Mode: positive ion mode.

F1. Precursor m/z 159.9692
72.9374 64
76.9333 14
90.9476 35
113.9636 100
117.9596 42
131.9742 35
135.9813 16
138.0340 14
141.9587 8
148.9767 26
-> Reads as inorganic or metal-containing ion. RT 2.2 min.

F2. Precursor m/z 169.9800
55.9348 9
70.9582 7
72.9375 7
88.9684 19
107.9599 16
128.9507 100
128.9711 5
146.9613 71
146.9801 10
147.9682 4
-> Reads as inorganic or metal-containing ion. RT 1.2 min.

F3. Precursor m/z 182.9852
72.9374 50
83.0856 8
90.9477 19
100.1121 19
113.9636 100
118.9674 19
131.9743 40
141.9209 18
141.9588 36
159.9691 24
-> Reads as inorganic or metal-containing ion. RT 1.6 min.

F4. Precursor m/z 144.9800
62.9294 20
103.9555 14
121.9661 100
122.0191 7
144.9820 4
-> Reads as inorganic or metal-containing ion. RT 1.6 min.

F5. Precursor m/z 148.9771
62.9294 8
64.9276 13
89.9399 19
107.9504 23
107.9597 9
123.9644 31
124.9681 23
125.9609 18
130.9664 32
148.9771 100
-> Probably not a sample metabolite as such: iron adduct ion, FeC2H7NO3+. A better scan would help confirm this. RT 2.2 min.

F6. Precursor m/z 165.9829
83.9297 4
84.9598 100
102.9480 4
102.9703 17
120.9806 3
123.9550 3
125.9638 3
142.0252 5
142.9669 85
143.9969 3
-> Reads as inorganic or metal-containing ion. RT 1.3 min.

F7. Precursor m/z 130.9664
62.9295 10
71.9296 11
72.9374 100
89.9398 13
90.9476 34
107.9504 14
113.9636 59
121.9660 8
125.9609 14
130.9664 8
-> Reads as inorganic or metal-containing ion. RT 1.6 min.

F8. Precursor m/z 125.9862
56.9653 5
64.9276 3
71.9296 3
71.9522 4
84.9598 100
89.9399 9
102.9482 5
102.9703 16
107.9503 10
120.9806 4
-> Reads as inorganic or metal-containing ion. RT 1.6 min.

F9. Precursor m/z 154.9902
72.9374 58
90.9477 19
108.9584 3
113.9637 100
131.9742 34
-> Reads as inorganic or metal-containing ion. RT 2.1 min.

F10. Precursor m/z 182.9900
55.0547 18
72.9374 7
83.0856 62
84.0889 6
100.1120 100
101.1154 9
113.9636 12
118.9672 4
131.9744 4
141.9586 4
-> Not annotated. RT 2.5 min.

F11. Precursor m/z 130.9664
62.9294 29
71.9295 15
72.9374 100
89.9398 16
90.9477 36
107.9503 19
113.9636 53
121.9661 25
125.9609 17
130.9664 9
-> Reads as inorganic or metal-containing ion. RT 2.3 min.

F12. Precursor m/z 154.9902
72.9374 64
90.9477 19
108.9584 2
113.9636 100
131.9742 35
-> Reads as inorganic or metal-containing ion. RT 1.3 min.

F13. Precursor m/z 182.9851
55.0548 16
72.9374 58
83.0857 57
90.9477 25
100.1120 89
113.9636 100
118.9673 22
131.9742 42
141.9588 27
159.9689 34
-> Reads as inorganic or metal-containing ion. RT 2.1 min.

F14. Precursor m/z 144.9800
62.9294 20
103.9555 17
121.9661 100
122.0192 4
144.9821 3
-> Reads as inorganic or metal-containing ion. A better scan would help confirm this. RT 2.1 min.

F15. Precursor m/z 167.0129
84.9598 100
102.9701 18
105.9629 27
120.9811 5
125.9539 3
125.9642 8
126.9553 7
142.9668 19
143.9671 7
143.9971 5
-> Reads as inorganic or metal-containing ion. RT 1.4 min.

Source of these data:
Mass spectrometer: Q Exactive
Run details: run type: standard; material: standard mix; method: C18 reverse phase, positive mode, Q Exactive
Project: CMI - SEED - Cecum Metabolomics
